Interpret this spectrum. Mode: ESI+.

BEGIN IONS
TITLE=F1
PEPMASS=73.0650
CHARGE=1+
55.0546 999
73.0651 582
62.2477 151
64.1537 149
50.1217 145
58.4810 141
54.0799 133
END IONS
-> Ion formula C4H9O+; adduct and structure open. It comes off at 4.1 min. Collision energy 35.
Possible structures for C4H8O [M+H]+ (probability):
  2-methylpropanal, CC(C)C=O (14%)
  Butanone, CCC(C)=O (7%)
  Butanal, CCCC=O (3%)
  none of these (76%)
Peak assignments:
  m/z 55.0546 C4H7+
  m/z 73.0651 precursor

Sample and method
Sample origin: Vibrio cholerae
Instrument: Thermo Fusion Orbitrap
Strain: N16961 background
Material: bacterial cells
Method: rp pos
Project: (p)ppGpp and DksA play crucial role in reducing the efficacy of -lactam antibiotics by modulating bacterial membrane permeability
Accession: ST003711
